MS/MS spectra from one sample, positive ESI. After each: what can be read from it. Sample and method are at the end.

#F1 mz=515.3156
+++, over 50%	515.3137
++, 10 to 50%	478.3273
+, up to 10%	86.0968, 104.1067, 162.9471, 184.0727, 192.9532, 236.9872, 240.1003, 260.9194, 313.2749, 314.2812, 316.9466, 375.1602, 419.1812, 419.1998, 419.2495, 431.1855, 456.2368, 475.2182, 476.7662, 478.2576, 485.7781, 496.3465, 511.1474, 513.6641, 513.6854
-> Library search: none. Formula: undetermined. Small ions: 104.1067 C5H14NO+, 86.0968 C5H12N+. Possible markers: 104.1067 (choline). tR 1.6 min.

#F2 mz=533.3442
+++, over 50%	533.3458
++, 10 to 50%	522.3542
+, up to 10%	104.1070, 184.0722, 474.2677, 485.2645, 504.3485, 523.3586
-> Ion formula probably C26H54KO8+. This ion alone may not settle the call. tR 1.7 min.

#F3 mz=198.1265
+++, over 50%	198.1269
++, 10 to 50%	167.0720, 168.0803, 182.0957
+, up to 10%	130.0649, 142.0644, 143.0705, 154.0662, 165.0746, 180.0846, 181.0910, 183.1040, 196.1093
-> Ion C14H16N+, likely [M+H]+ of C14H15N; structure open. Estimated probability 0.83. tR 1.1 min.
Annotated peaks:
198.1269 precursor
182.0957 C13H12N+ (loss of CH4)
168.0803 C12H10N+ (loss of C2H6)
154.0662 C11H8N+ (loss of C3H8)
142.0644 C10H8N+ (loss of C4H8)
130.0649 C9H8N+ (loss of C5H8)

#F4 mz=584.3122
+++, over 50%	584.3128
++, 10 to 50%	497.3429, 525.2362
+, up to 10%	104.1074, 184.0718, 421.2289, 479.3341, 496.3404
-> Ion formula probably C28H52KNO7P+. This ion alone may not settle the call. tR 1.5 min.

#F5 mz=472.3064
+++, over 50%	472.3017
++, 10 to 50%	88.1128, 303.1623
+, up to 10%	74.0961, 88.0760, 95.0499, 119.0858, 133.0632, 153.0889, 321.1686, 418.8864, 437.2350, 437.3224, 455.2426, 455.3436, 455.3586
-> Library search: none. Formula: undetermined. Small ions: 119.0858 C9H11+, 95.0499 C6H7O+, 88.1128 C5H14N+, 88.0760 C4H10NO+, 74.0961 C4H12N+. tR 1.0 min.

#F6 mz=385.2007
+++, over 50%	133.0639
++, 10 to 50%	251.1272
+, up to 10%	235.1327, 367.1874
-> Ion C23H29O5+, likely [M+H]+ of C23H28O5; structure open. Estimated probability 0.86. tR 1.0 min.
Annotated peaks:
251.1272 C14H19O4+
235.1327 C14H19O3+
133.0639 C9H9O+

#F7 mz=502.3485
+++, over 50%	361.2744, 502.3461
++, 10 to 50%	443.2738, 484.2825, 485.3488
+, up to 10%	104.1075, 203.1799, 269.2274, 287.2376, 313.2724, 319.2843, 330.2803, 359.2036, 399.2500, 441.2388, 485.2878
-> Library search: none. Formula: undetermined. Losses from the precursor: C3H9N to 443.2738. Small ions: 104.1075 C5H14NO+. tR 1.5 min.

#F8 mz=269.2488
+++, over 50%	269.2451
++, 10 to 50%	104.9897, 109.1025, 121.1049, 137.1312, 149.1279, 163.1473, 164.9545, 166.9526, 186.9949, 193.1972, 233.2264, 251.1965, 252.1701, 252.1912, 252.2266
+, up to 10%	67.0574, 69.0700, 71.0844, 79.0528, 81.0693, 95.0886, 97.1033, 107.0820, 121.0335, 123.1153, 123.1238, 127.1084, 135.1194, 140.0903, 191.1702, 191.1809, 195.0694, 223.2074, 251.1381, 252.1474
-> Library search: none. Formula: undetermined. Losses from the precursor: 2 H2O to 233.2264, C2H6O to 223.2074. Small ions: 81.0693 C6H9+, 69.0700 C5H9+. tR 1.1 min.

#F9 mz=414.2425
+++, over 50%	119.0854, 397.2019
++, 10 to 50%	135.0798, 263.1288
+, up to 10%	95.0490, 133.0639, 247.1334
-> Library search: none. Candidate ion formulas, none certain: C20H36N3O4S+, score 0.15. Small ions: 119.0854 C9H11+. tR 1.0 min.

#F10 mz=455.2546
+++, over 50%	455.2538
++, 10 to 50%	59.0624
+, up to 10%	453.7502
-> Ion formula probably C26H35N2O5+. This ion alone may not settle the call. tR 1.0 min.

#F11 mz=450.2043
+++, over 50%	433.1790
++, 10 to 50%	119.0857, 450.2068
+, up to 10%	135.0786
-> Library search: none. Candidate ion formulas, none certain: C22H29FN3O6+, score 0.14; C22H32N3O5S+, score 0.14. Losses from the precursor: NH3 to 433.1790. Small ions: 119.0857 C9H11+. tR 1.0 min.

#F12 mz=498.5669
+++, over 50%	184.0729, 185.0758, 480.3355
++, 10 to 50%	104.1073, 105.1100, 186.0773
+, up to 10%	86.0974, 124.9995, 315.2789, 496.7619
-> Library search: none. Formula: undetermined. Small ions: 104.1073 C5H14NO+, 86.0974 C5H12N+. Possible markers: 104.1073 (choline). tR 1.6 min.

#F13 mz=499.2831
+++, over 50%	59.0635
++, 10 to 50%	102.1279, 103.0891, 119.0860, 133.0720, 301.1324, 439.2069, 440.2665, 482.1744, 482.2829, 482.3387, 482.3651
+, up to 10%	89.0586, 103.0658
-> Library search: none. Formula: undetermined. Small ions: 119.0860 C9H11+, 102.1279 C6H16N+, 89.0586 C4H9O2+. tR 1.1 min.

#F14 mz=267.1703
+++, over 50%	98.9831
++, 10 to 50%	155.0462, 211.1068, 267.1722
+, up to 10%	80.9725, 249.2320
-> [M+H]+ of C12H27O4P; best candidate, uncertain: Tributyl phosphate, CCCCOP(=O)(OCCCC)OCCCC. This scan alone may not settle the call. Estimated probability 0.70. tR 1.2 min.
Structure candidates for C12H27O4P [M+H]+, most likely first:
Tributyl phosphate, CCCCOP(=O)(OCCCC)OCCCC (70%)
other (30%)
Annotated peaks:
267.1722 precursor
155.0462 C4H12O4P+
98.9831 H4O4P+
80.9725 H2O3P+

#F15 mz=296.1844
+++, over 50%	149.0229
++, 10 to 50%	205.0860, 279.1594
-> [M+NH4]+ of C16H22O4; probably Dibutyl phthalate, CCCCOC(=O)c1ccccc1C(=O)OCCCC or a near isomer. Likely class: Benzene and substituted derivatives. Estimated probability 0.90. tR 1.0 min.
Structure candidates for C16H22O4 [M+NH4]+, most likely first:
Dibutyl phthalate, CCCCOC(=O)c1ccccc1C(=O)OCCCC (45%)
Diisobutyl phthalate, CC(C)COC(=O)c1ccccc1C(=O)OCC(C)C (3%)
other (52%)
Annotated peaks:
279.1594 C16H23O4+ (loss of NH3)
149.0229 C8H5O3+

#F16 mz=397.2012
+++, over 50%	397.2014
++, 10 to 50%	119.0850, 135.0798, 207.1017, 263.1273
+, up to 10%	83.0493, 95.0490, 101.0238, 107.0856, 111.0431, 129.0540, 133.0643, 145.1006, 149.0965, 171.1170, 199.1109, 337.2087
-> Ion formula probably C24H29O5+. Estimated probability 0.58. tR 1.1 min.
Structure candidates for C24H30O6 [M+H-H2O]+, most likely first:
Dimethyldibenzylidene sorbitol, Cc1ccc(C2OC3COC(c4ccc(C)c(C)c4)OC3C(C(O)CO)O2)cc1C (10%)
Cc1cc(C)cc(C2OC3COC(c4cc(C)cc(C)c4)OC3C(C(O)CO)O2)c1 (3%)
other (87%)
Annotated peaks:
397.2014 precursor
263.1273 C15H19O4+
207.1017 C12H15O3+
199.1109 C14H15O+
171.1170 C13H15+
149.0965 C10H13O+
145.1006 C11H13+
135.0798 C9H11O+
133.0643 C9H9O+
129.0540 C6H9O3+
119.0850 C9H11+
111.0431 C6H7O2+
107.0856 C8H11+
101.0238 C4H5O3+
95.0490 C6H7O+
83.0493 C5H7O+

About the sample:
Species: Mus musculus
Treatment: high-fat diet, diet reversed to control
Material: plasma
Strain: C57BL/6
Time: 24 weeks of age
Study: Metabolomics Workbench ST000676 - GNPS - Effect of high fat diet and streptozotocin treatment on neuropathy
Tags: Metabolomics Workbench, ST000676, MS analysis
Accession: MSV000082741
